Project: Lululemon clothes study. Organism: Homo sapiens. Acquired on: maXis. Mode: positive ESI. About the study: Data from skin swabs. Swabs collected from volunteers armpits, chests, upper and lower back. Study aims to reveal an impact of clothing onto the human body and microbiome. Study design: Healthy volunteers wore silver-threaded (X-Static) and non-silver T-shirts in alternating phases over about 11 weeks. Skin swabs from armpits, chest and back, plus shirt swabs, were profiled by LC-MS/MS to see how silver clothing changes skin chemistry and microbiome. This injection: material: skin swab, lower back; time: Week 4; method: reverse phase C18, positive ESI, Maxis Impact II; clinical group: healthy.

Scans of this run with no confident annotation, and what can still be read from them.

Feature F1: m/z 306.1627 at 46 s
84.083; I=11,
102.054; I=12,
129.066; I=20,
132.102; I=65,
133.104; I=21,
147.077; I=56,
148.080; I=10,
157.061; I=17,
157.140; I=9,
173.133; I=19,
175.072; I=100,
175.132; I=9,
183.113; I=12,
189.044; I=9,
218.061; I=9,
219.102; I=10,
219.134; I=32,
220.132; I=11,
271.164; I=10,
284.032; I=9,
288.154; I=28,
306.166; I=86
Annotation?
Tentative composition C12H24N3O6+. A better scan would help confirm this.
Structure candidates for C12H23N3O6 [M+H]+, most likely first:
  Leu-Ser-Ser, CC(C)CC(N)C(=O)NC(CO)C(=O)NC(CO)C(=O)O: 0.11
  Ser-Ser-Ile, CCC(C)C(NC(=O)C(CO)NC(=O)C(N)CO)C(=O)O: 0.09
  Ser-Ser-Leu, CC(C)CC(NC(=O)C(CO)NC(=O)C(N)CO)C(=O)O: 0.09
  not listed: 0.71
Peak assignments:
  306.166 precursor
  288.154 C12H22N3O5+ (loss of H2O)
  219.134 C9H19N2O4+ (loss of C3H5NO2)
  183.113 C9H15N2O2+
  175.132 C9H19O3+
  175.072 C6H11N2O4+
  157.061 C6H9N2O3+
  147.077 C5H11N2O3+
  132.102 C6H14NO2+
  129.066 C5H9N2O2+
  102.054 C4H8NO2+

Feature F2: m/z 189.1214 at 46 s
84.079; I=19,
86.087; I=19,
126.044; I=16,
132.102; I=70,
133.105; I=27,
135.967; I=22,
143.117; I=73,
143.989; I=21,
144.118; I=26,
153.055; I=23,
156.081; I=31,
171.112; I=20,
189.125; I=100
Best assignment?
Composition C8H17N2O3+; not identified further. A better scan would help confirm this.

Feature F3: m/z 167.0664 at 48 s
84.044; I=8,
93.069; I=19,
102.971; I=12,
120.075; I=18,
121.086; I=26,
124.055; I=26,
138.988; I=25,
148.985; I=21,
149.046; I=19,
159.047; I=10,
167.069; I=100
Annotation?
Tentative composition C7H12NaO3+. Another ion of the same compound would help confirm this.

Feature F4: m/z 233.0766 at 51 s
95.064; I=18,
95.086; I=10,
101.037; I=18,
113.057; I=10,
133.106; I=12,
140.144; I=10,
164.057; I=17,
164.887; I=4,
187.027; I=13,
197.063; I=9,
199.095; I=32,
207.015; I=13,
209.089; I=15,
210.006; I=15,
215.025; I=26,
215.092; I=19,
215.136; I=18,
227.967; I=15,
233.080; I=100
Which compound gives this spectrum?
Tentative composition C11H14NaO4+. Another ion of the same compound would help confirm this. Some main peaks are unassigned, so the spectrum may be mixed.

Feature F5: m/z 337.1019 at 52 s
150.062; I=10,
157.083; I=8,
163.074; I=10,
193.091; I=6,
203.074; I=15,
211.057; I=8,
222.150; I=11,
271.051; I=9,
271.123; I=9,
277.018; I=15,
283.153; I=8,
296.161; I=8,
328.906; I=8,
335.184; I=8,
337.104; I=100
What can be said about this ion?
Tentative composition C18H18NaO5+. Another ion of the same compound would help confirm this.

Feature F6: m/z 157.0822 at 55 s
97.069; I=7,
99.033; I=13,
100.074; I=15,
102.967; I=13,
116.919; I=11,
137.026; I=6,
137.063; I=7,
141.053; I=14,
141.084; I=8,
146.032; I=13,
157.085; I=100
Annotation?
Tentative composition C6H14NaO3+. A better scan would help confirm this.

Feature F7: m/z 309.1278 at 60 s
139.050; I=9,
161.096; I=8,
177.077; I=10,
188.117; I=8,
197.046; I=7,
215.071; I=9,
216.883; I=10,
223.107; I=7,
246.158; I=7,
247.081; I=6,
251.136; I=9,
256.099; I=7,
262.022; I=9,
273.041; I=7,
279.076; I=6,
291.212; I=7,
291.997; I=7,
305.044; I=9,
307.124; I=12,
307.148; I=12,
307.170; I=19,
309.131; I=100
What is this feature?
Tentative composition C14H22NaO6+. Another ion of the same compound would help confirm this.

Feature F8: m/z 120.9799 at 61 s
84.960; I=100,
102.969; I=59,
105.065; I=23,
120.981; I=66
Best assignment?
Likely inorganic or metal-containing ion. A better scan would help confirm this.

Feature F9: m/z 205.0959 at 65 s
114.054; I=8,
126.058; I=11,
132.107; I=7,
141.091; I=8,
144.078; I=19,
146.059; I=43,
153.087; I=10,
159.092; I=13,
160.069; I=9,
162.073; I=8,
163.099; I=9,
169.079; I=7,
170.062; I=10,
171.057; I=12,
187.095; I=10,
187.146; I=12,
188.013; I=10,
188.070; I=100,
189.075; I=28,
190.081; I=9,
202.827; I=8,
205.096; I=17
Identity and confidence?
C11H13N2O2+; most likely C11H12N2O2 as [M+H]+. No structure assigned. A better scan would help confirm this.
Structure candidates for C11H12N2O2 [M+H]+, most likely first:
  2-(1H-indol-3-ylmethylamino)acetic acid, O=C(O)CNCc1c[nH]c2ccccc12: 0.39
  Tryptophan, NC(Cc1c[nH]c2ccccc12)C(=O)O: 0.13
  not listed: 0.48
Peak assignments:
  205.096 precursor
  188.070 C11H10NO2+ (loss of NH3)
  170.062 C11H8NO+ (loss of H2O + NH3)
  159.092 C10H11N2+ (loss of CH2O2)
  146.059 C9H8NO+ (loss of C2H5NO)
  114.054 C5H8NO2+ (loss of C6H5N)

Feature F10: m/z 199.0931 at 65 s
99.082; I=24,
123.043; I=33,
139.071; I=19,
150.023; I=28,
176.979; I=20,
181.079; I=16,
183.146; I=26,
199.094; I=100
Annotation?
Composition C8H16NaO4+; not identified further. Another ion of the same compound would help confirm this.

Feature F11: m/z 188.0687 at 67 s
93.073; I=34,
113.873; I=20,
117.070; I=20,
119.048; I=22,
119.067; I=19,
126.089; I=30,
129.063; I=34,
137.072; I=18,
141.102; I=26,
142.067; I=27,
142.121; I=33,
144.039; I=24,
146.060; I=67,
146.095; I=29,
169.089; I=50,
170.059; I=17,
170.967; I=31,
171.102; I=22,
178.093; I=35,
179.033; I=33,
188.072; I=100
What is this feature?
Composition C11H10NO2+; not identified further. A better scan would help confirm this. Some main peaks are unassigned, so the spectrum may be mixed.

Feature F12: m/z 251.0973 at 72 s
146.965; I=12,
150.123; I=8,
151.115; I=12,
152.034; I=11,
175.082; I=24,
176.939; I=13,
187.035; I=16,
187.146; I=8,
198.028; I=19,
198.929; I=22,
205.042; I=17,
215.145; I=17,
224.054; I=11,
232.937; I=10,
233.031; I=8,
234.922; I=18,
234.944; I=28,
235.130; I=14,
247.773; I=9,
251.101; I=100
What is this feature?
Tentative composition C10H16N2NaO4+. Another ion of the same compound would help confirm this.

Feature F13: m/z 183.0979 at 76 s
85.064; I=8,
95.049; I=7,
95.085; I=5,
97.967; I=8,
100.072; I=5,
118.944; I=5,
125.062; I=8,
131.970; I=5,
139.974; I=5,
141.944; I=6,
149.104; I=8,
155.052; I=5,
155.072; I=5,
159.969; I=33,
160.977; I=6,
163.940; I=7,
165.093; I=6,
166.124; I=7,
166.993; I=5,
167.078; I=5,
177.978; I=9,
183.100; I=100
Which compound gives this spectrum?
Likely inorganic or metal-containing ion. A better scan would help confirm this.

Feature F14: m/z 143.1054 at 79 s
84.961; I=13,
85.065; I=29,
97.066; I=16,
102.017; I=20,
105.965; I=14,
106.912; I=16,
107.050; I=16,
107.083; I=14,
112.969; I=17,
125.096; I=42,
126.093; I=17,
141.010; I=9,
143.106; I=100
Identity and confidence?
C8H15O2+; most likely C8H14O2 as [M+H]+. No structure assigned.

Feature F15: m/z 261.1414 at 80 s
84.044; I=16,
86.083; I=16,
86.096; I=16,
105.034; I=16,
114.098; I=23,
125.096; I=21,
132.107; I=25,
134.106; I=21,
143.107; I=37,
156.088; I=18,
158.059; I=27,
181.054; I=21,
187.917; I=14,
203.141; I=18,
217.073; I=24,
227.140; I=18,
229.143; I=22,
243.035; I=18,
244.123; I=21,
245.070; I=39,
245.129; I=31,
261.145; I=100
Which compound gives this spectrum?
Composition C11H21N2O5+; not identified further. A better scan would help confirm this.

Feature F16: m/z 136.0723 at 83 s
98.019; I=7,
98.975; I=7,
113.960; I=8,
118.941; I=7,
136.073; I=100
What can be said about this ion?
Tentative composition C6H11NNaO+. A better scan would help confirm this.

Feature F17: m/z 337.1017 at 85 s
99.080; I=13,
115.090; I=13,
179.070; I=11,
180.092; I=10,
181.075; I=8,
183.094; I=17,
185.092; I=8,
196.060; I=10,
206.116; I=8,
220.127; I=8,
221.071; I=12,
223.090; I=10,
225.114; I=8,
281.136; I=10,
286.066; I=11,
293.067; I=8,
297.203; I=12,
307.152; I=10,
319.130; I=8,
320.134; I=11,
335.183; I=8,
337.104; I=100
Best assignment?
Tentative composition C18H18NaO5+. Another ion of the same compound would help confirm this.

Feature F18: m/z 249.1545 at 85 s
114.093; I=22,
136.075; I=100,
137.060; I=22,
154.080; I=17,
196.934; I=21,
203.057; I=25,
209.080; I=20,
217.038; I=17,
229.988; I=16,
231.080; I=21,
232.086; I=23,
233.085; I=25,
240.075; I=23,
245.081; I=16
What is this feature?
Composition C12H22N2NaO2+; not identified further. A better scan would help confirm this. Some main peaks are unassigned, so the spectrum may be mixed.

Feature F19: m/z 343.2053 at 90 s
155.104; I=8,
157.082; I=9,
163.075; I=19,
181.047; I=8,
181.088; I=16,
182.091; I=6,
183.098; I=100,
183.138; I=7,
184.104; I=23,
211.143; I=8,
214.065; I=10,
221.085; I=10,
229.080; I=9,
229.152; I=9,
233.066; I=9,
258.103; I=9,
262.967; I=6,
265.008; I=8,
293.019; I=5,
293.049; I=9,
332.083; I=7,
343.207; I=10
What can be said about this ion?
Composition C16H32NaO6+; not identified further. A better scan would help confirm this.
Peak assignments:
  343.207 precursor
  183.138 C11H19O2+
  183.098 C8H16NaO3+
  181.088 C10H13O3+
  157.082 C6H14NaO3+
  155.104 C7H16NaO2+

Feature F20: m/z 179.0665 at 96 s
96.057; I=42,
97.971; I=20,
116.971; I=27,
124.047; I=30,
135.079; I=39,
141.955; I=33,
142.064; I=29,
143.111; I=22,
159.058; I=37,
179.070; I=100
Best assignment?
Tentative composition C8H12NaO3+. Another ion of the same compound would help confirm this.

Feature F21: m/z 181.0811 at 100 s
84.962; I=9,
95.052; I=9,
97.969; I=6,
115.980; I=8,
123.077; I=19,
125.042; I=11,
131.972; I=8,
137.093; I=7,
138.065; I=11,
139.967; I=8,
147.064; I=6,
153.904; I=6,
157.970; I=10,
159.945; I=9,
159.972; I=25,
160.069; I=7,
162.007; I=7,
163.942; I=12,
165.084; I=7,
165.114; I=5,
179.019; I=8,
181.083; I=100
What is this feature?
Tentative composition C8H14NaO3+. Another ion of the same compound would help confirm this.

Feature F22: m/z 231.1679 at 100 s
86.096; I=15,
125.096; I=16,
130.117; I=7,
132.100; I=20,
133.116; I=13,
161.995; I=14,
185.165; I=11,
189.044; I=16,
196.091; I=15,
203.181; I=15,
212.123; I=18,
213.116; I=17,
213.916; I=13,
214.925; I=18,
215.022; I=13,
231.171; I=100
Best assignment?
Tentative composition C11H23N2O3+. A better scan would help confirm this.
